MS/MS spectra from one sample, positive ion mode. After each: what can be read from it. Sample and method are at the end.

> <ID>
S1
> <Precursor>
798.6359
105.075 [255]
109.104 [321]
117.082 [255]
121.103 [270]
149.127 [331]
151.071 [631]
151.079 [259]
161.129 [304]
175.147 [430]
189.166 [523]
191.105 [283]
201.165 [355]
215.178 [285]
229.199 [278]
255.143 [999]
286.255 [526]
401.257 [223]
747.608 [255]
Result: Best ion formula, uncertain: C46H88NO9+. A better scan would help confirm this. Retention 6.0 min. Energy setting: 20.

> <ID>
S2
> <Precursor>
886.7304
133.104 [64]
262.254 [154] C18H32N+
263.253 [75]
280.260 [149]
280.273 [51]
426.419 [69]
671.787 [104]
688.660 [117] C45H86NO3+
706.623 [133] C40H84NO8+
706.668 [856] C45H88NO4+
707.666 [199] C49H87O2+
707.695 [304] C46H91O4+
708.654 [233] C44H86NO5+
724.678 [999] C45H90NO5+
725.675 [514] C49H89O3+
725.716 [134] C50H93O2+
726.634 [50]
726.678 [76]
Result: Probably HexCer 45:1;O4, C51H99NO10, as [M+H]+. Retention 6.0 min. Energy setting: 20.

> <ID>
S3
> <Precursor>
666.6366
141.001 [153]
164.067 [142]
189.075 [279]
201.163 [213] C15H21+
219.212 [180] C16H27+
229.202 [158]
262.251 [287] C18H32N+
263.242 [279]
280.258 [360]
341.311 [202]
364.662 [158]
369.319 [180]
369.336 [186] C23H45O3+
370.343 [868]
392.402 [131]
584.431 [197]
631.568 [306]
648.629 [999] C42H82NO3+
Result: Best ion formula, uncertain: C42H84NO4+. Retention 6.0 min. Energy setting: 20.

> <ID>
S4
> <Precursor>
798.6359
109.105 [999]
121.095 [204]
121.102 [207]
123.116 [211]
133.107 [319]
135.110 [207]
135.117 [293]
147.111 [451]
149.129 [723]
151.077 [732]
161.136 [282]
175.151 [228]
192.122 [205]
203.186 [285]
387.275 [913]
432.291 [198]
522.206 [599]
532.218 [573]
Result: Best ion formula, uncertain: C46H88NO9+. A better scan would help confirm this. Retention 6.0 min. Energy setting: 20.

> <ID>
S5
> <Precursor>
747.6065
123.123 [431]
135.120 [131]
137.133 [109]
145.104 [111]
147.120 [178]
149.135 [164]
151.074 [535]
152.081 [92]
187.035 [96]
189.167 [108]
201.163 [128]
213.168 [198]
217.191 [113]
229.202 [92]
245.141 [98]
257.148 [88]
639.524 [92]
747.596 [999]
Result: Not annotated. Retention 6.0 min. Energy setting: 20.

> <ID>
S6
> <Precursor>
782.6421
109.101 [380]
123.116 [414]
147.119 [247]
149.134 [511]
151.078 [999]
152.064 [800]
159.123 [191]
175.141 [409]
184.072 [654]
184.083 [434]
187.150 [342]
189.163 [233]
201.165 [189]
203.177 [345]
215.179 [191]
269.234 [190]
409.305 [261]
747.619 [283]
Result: Small ions: 149.134 C11H17+. Retention 6.1 min. Energy setting: 20.

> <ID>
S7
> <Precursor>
886.7297
161.129 [113]
262.246 [129]
262.263 [131]
263.250 [214]
264.274 [117]
280.258 [182]
298.285 [86]
591.266 [107]
605.624 [169] C41H81O2+
688.651 [90]
702.633 [123]
706.664 [618]
707.673 [453] C49H87O2+
724.660 [999] C48H86NO3+
724.708 [247]
725.680 [642] C49H89O3+
726.665 [84]
886.736 [84] C51H100NO10+ (precursor)
Result: Probably HexCer 45:1;O4, C51H99NO10, as [M+H]+. A better scan would help confirm this. Retention 6.1 min. Energy setting: 20.

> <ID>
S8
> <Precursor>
886.7297
280.256 [88]
280.274 [69]
298.268 [60]
333.266 [111]
503.220 [69]
547.246 [72]
607.227 [60]
670.649 [80]
687.646 [57] C42H87O6+
688.648 [196] C41H86NO6+
689.678 [235] C46H89O3+
706.668 [734] C45H88NO4+
707.671 [519] C49H87O2+
724.678 [999] C45H90NO5+
725.649 [160] C48H85O4+
725.683 [378]
726.653 [105]
871.487 [80]
Result: Probably HexCer 45:1;O4, C51H99NO10, as [M+H]+. Retention 6.1 min. Energy setting: 20.

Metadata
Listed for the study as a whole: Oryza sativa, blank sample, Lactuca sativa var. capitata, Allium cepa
Acquired on: Waters Xevo G2 Q-Tof
Sample metadata: tissue: leaf, stem; cultivar: Samuki shirouri; organism: Cucumis melo; growth med: soil (promix and vermiculite)
Project: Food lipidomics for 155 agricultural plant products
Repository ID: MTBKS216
